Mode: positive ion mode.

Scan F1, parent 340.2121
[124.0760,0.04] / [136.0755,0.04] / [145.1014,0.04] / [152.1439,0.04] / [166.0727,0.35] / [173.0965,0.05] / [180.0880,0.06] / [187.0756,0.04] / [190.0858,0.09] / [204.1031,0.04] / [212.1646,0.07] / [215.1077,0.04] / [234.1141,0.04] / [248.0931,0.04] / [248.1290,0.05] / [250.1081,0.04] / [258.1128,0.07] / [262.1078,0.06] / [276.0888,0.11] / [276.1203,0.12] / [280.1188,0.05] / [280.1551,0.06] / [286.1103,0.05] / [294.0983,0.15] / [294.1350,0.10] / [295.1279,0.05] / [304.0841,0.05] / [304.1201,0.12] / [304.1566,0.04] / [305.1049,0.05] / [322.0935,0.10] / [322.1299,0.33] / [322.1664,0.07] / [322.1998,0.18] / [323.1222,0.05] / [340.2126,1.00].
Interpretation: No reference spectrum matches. Formula: undetermined. Fragments with one fitting formula: 152.1439 C10H18N+, 124.0760 C7H10NO+. RT 3.1 min.

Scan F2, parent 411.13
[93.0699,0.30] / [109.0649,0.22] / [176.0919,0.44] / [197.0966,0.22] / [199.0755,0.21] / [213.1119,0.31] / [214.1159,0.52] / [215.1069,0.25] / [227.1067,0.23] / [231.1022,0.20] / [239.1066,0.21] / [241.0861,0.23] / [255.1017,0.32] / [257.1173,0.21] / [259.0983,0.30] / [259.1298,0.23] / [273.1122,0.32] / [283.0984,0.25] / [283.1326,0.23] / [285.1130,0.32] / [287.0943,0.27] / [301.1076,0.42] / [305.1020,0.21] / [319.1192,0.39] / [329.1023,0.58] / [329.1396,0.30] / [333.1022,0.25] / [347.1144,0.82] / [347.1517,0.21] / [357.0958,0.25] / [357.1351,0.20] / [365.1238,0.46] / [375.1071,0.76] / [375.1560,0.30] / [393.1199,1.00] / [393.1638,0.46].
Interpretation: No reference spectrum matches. Formula: undetermined. Fragments with one fitting formula: 109.0649 C7H9O+, 93.0699 C7H9+. RT 3.1 min.

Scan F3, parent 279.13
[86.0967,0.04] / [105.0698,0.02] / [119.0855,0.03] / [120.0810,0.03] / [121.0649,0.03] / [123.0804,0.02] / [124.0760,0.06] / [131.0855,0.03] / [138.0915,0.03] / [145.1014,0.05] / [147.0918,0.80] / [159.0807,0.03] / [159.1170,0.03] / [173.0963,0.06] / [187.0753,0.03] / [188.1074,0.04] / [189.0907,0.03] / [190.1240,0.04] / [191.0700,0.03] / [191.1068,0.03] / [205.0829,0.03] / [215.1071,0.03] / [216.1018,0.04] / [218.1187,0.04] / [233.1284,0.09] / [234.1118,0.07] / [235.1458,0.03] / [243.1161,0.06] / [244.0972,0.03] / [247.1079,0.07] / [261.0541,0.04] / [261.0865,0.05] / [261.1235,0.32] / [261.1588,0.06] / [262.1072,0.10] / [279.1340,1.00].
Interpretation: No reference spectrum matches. Formula: undetermined. Fragments with one fitting formula: 124.0760 C7H10NO+. RT 3.1 min.

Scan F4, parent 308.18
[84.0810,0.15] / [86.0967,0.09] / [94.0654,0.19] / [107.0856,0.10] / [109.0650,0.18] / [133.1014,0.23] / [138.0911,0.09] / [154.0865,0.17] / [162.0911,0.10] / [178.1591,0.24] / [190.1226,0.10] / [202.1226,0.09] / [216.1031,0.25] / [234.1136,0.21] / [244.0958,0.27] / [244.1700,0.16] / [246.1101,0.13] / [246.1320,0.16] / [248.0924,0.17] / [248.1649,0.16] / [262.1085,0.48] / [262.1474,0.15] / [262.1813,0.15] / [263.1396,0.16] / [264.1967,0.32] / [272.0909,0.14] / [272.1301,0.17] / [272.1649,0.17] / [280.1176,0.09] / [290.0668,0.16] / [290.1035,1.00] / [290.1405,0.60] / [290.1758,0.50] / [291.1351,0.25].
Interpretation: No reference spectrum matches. Formula: undetermined. Fragments with one fitting formula: 109.0650 C7H9O+, 107.0856 C8H11+, 94.0654 C6H8N+, 86.0967 C5H12N+, 84.0810 C5H10N+. RT 3.1 min.

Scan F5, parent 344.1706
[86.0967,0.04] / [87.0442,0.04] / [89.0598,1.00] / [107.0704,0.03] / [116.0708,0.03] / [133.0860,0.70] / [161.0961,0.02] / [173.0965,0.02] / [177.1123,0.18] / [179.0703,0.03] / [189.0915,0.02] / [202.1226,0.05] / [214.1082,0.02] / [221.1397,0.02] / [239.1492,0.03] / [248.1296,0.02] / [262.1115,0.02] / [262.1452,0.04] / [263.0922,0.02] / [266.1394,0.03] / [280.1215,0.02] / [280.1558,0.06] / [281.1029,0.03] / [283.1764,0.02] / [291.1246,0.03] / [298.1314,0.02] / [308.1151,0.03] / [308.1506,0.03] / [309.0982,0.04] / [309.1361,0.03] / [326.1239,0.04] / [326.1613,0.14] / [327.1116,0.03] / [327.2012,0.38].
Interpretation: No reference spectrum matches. Formula: undetermined. Fragments with one fitting formula: 89.0598 C4H9O2+. Often a marker: 89.0598 (polyethylene glycol unit); isomers are possible. RT 3.2 min.

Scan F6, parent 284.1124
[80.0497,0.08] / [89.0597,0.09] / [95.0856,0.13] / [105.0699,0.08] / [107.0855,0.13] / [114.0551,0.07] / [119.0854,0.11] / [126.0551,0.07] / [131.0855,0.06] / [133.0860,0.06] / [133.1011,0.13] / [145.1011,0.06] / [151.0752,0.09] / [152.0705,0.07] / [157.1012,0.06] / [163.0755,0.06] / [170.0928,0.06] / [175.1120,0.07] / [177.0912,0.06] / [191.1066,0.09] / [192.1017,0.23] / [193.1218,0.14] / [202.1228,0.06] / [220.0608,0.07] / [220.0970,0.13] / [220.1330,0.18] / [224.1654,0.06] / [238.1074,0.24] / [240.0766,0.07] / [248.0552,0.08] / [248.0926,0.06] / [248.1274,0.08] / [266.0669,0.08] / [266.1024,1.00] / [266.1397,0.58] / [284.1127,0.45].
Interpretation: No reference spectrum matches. Formula: undetermined. Fragments with one fitting formula: 152.0705 C8H10NO2+, 126.0551 C6H8NO2+, 119.0854 C9H11+, 114.0551 C5H8NO2+, 107.0855 C8H11+, 105.0699 C8H9+, 95.0856 C7H11+, 89.0597 C4H9O2+, 80.0497 C5H6N+. RT 3.2 min.

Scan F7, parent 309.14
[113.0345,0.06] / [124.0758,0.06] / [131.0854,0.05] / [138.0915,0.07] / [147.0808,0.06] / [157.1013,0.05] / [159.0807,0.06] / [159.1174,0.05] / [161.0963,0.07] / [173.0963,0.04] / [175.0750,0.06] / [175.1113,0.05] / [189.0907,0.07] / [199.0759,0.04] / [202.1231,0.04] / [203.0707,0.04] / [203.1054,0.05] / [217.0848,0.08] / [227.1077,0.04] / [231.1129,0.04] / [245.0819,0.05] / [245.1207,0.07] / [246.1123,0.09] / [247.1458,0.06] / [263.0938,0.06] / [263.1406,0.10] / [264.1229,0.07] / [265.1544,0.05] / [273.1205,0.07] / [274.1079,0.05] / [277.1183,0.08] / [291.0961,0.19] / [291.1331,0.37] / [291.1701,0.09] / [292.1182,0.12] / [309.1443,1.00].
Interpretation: Likely metal adduct ion. Confidence 0.69. RT 3.2 min.

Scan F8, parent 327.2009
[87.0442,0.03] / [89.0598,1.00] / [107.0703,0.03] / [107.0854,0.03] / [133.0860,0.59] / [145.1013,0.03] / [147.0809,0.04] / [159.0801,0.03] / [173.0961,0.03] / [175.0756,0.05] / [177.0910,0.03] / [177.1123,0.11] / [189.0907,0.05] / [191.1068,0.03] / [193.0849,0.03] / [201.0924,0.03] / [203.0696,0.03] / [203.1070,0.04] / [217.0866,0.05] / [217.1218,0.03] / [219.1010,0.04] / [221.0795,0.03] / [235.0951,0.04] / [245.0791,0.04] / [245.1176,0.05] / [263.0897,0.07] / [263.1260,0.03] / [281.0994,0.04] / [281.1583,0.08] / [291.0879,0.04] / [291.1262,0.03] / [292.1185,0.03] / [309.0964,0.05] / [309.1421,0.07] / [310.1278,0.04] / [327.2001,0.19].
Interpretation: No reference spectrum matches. Formula: undetermined. Fragments with one fitting formula: 89.0598 C4H9O2+. Often a marker: 89.0598 (polyethylene glycol unit); isomers are possible. RT 3.2 min.

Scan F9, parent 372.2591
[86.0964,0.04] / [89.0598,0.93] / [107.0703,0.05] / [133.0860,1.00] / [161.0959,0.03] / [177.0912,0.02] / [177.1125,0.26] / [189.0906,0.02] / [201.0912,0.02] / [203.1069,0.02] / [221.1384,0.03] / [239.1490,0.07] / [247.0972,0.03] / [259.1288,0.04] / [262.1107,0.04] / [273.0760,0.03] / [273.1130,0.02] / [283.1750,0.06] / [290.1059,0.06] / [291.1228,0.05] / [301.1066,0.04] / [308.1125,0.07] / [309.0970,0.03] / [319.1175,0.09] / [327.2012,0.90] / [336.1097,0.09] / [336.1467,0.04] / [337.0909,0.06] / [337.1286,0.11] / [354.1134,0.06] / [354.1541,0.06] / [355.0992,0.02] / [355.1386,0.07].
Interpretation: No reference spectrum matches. Formula: undetermined. Fragments with one fitting formula: 107.0703 C4H11O3+, 89.0598 C4H9O2+. Often a marker: 89.0598 (polyethylene glycol unit); isomers are possible. RT 3.2 min.

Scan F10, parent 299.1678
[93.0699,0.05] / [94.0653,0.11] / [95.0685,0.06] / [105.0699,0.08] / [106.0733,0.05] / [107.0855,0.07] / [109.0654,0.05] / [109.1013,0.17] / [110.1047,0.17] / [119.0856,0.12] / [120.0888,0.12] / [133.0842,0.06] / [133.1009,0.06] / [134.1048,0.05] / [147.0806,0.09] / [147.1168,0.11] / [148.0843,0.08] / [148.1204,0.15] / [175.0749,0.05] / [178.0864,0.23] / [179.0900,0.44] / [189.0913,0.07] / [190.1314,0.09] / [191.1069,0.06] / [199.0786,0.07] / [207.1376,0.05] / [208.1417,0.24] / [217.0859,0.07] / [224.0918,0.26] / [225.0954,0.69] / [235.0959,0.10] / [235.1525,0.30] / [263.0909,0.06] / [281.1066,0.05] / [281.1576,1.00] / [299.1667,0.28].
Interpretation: Tentative composition C15H24NO5+. The selected precursor is its M+1 isotope peak. RT 3.2 min.

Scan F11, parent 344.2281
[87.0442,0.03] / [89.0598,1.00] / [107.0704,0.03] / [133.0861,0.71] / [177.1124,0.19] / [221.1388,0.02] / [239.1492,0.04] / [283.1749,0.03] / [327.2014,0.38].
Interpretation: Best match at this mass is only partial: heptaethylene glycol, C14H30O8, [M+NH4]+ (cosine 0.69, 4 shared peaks). Formula: undetermined. Fragments with one fitting formula: 89.0598 C4H9O2+. Often a marker: 89.0598 (polyethylene glycol unit); isomers are possible. RT 3.2 min.

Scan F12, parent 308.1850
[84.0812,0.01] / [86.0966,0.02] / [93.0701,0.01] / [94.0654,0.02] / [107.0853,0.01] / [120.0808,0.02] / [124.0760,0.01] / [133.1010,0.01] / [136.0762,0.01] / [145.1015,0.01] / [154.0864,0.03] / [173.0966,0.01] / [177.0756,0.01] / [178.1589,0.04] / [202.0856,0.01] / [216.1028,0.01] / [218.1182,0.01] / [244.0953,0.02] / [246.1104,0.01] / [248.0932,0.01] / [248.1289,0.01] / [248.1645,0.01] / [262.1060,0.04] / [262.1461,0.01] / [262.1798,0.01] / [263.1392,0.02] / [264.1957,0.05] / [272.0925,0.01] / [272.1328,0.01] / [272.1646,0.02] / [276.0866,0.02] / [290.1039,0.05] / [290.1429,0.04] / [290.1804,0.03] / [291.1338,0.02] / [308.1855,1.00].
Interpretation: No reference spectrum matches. Formula: undetermined. Fragments with one fitting formula: 154.0864 C8H12NO2+, 136.0762 C8H10NO+, 124.0760 C7H10NO+, 120.0808 C8H10N+, 107.0853 C8H11+, 94.0654 C6H8N+, 93.0701 C7H9+, 86.0966 C5H12N+, 84.0812 C5H10N+. Often a marker: 136.0762 (tyrosine immonium), 120.0808 (phenylalanine immonium), 86.0966 (leucine or isoleucine immonium); isomers are possible. RT 3.2 min.

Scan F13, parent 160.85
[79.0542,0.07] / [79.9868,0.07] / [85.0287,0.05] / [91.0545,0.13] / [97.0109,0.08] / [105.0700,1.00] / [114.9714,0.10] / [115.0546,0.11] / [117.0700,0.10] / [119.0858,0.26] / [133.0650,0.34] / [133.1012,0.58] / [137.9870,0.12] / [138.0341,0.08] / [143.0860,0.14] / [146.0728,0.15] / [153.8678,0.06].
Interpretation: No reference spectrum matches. Formula: undetermined. RT 3.3 min.

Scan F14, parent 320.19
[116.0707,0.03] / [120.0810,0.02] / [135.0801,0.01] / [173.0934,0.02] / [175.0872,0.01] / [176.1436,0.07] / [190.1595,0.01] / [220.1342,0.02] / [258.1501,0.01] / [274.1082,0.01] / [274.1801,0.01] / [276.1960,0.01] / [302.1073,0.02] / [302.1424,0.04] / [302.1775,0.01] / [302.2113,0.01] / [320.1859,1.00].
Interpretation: Likely metal adduct ion. Confidence 0.52. RT 3.3 min.

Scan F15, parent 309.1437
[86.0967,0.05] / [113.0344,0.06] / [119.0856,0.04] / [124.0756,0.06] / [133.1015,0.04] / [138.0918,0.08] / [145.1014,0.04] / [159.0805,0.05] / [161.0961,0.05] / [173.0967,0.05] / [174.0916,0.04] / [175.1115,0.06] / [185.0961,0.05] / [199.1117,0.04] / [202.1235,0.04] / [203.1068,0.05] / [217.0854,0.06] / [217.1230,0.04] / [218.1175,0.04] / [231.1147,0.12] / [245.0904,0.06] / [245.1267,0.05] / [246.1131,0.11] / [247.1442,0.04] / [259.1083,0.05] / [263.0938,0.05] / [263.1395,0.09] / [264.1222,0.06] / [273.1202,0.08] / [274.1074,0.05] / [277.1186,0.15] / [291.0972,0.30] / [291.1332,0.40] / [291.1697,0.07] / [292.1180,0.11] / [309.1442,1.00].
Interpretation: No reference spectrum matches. Formula: undetermined. Fragments with one fitting formula: 138.0918 C8H12NO+, 124.0756 C7H10NO+, 119.0856 C9H11+, 113.0344 C4H5N2O2+, 86.0967 C5H12N+. RT 3.3 min.

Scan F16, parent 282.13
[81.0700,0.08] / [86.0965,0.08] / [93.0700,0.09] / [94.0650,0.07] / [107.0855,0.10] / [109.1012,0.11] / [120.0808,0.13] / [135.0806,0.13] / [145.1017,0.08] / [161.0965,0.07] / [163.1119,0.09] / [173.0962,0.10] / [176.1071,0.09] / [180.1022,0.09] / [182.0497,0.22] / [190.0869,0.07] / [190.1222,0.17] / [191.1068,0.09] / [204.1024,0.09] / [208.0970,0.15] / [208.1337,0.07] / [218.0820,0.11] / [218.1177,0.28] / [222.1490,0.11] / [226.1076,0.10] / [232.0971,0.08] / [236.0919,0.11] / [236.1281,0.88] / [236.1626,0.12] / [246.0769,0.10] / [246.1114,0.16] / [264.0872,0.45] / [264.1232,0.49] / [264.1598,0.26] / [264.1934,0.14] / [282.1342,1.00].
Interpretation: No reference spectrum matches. Formula: undetermined. Fragments with one fitting formula: 120.0808 C8H10N+, 109.1012 C8H13+, 107.0855 C8H11+, 94.0650 C6H8N+, 93.0700 C7H9+, 86.0965 C5H12N+, 81.0700 C6H9+. RT 3.3 min.

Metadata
Source given for the study: environmental samples
Acquired on: Q Exactive
This injection: material: seawater dissolved organic matter; latitude and longitude as deposited: 34.85 N, 121.45 W; extract: PPL solid-phase extraction, methanol elution; method: C18 reverse phase, positive ESI, Q Exactive
Project: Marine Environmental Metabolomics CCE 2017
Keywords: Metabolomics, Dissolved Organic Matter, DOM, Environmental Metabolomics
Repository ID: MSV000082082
